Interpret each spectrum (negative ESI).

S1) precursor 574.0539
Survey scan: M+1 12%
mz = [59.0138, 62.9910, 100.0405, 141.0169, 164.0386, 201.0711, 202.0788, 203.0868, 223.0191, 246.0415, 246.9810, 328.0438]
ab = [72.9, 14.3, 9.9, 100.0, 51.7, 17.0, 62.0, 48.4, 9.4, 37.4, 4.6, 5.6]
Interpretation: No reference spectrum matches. No formula scored well. Low-mass fragments fit 100.0405 C4H6NO2-, 59.0138 C2H3O2-. Retention 266 s. CE 40.

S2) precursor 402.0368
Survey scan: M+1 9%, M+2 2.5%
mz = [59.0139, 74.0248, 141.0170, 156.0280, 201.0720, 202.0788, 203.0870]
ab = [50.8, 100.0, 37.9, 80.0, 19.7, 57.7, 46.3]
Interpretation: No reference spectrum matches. Ranked ion formulas (unconfirmed): C15H11F3N3O5S- (score 0.09, explains 87%). Low-mass fragments fit 74.0248 C2H4NO2-, 59.0139 C2H3O2-. Commonly read as 74.0248 (glycinate), though other structures fit. Retention 271 s. CE 40.

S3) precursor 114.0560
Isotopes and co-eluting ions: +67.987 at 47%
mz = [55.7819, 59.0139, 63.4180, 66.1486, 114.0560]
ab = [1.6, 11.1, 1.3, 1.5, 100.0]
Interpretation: Composition C5H8NO2-; not identified further. A better scan would help confirm this. Retention 265 s. CE 40.

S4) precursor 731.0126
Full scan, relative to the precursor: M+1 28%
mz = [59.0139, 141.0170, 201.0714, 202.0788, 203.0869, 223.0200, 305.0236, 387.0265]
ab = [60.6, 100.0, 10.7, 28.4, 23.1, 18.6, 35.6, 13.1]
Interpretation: Likely salt cluster ion: C16H27O20PNa7-. Retention 263 s. CE 40.

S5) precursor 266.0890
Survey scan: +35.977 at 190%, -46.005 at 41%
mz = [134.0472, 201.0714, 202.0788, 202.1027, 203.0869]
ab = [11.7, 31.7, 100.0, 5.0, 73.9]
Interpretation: Best ion formula, uncertain: C10H12N5O4-. Some main peaks are unassigned, so the spectrum may be mixed. Retention 270 s. CE 50.

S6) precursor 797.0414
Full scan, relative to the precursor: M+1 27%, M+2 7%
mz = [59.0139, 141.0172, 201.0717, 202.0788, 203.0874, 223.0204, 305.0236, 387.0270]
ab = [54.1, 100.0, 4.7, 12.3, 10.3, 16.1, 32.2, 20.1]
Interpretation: Likely salt cluster ion: C20H30O20Na9-. Retention 256 s. CE 40.

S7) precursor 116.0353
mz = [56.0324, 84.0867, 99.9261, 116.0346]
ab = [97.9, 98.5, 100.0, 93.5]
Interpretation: Composition C4H6NO3-; not identified further. Retention 269 s. CE 40.

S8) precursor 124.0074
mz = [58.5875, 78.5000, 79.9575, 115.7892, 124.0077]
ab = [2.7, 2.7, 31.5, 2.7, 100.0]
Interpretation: Likely Taurine, NCCS(=O)(=O)O (C2H7NO3S, [M-H]-). A better scan would help confirm this. Retention 257 s. CE 30.
Chance of each structure for C2H7NO3S [M-H]-: 0.86 Taurine, NCCS(=O)(=O)O; 0.03 dimethylsulfamic acid, CN(C)S(=O)(=O)O; 0.11 not listed

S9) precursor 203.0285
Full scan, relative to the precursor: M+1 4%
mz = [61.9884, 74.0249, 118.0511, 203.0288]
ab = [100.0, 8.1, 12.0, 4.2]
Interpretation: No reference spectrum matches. No formula scored well. Low-mass fragments fit 74.0249 C2H4NO2-. Retention 271 s. CE 40.

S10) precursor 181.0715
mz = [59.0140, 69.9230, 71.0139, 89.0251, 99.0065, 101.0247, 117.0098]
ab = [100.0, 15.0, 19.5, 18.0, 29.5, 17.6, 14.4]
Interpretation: Likely Mannitol, OCC(O)C(O)C(O)C(O)CO or a close isomer (C6H14O6, [M-H]-). Retention 269 s. CE 40.
Chance of each structure for C6H14O6 [M-H]-: 0.75 Mannitol, OCC(O)C(O)C(O)C(O)CO; 0.04 2-(hydroxymethyl)pentane-1,2,3,4,5-pentol, OCC(O)C(O)C(O)(CO)CO; 0.03 hexane-1,2,3,4,5,5-hexol, CC(O)(O)C(O)C(O)C(O)CO; 0.18 not listed

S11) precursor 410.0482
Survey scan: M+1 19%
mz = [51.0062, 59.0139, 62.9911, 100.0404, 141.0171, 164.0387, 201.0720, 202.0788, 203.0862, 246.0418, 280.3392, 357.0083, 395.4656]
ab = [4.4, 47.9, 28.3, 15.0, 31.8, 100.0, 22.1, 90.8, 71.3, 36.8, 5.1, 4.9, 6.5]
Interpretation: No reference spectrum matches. No formula scored well. Low-mass fragments fit 100.0404 C4H6NO2-, 59.0139 C2H3O2-. Retention 266 s. CE 40.

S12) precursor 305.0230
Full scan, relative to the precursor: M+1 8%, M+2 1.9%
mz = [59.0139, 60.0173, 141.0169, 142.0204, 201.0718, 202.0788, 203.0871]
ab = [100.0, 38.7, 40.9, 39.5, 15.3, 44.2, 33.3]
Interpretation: Likely salt cluster ion: C8H12O8Na3-. Retention 256 s. CE 40.

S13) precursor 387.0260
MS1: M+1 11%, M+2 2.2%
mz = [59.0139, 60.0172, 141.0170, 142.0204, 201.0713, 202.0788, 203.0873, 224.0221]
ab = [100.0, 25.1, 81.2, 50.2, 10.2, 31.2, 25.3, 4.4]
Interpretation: Likely salt cluster ion: C10H15O10Na4-. Retention 256 s. CE 40.

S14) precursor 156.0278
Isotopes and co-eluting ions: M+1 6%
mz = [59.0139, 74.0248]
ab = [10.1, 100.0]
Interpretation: [M-H+HCOONa]- of C3H7NO2; best candidate, uncertain: beta-Alanine, NCCC(=O)O. Another ion of the same compound would help confirm this. Retention 271 s. CE 40.

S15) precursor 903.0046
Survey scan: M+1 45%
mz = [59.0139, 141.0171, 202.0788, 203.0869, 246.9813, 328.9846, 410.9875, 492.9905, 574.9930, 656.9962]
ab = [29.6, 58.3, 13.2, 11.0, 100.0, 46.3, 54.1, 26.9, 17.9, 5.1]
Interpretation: Likely salt cluster ion: C20H33O24Na9K-. Retention 258 s. CE 40.

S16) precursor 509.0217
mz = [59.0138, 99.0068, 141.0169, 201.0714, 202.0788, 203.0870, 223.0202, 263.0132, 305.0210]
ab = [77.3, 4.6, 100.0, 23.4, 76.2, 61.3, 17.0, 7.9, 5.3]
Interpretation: Likely copper adduct ion: CuC15H18N4O12-. Retention 259 s. CE 40.

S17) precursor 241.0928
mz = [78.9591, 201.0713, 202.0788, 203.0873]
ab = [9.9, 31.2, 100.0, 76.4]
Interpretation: Best ion formula, uncertain: C8H17O8-. Another ion of the same compound would help confirm this. Some main peaks are unassigned, so the spectrum may be mixed. Retention 264 s. CE 50.

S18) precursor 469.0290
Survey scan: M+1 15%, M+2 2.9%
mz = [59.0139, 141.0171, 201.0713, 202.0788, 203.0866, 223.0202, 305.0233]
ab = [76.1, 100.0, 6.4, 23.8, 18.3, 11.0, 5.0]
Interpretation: Likely salt cluster ion: C12H18O12Na5-. A better scan would help confirm this. Retention 255 s. CE 40.

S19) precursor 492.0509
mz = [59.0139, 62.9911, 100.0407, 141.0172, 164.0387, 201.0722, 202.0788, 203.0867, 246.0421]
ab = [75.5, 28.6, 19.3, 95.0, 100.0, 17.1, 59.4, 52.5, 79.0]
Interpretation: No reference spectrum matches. No formula scored well. Low-mass fragments fit 100.0407 C4H6NO2-, 59.0139 C2H3O2-. Retention 265 s. CE 40.

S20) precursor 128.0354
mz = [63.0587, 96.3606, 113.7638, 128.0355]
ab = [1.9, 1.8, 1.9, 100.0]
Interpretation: Composition C5H6NO3-; not identified further. A better scan would help confirm this. Retention 264 s. CE 20.

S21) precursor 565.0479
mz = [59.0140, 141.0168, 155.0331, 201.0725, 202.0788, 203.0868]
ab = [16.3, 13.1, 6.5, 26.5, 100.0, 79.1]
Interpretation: C15H23N2O17P2-; most likely C15H24N2O17P2 as [M-H]-. No structure assigned. Likely class: Pyrimidine nucleotides. Retention 256 s. CE 50.
Chance of each structure for C15H24N2O17P2 [M-H]-: 0.30 Uridine diphosphate glucose, O=c1nc(O)ccn1C1OC(COP(=O)(O)OP(=O)(O)OC2OC(CO)C(O)C(O)C2O)C(O)C1O; 0.70 not listed

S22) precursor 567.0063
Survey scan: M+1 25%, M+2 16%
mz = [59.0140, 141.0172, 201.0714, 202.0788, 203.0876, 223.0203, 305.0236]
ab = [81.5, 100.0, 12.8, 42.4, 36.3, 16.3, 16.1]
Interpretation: Likely salt cluster ion: C14H21O14Na5K-. Retention 263 s. CE 40.

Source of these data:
Mass spectrometer: Thermo Orbitrap Exploris 120
Sample: run type: pooled QC; material: Tumor cells; chromatography: HILIC; Atlantis Premier BEH Z-HILIC Column (2.1 × 100 mm, 1.7 μm)
Title: Metabolic Flux Analysis of Glycolysis and the Pentose Phosphate Pathway Using U-¹³C-Glucose Stable Isotope Tracing in Wild-type and sgTIGAR HT-29 Cl.16E Cells
Accession: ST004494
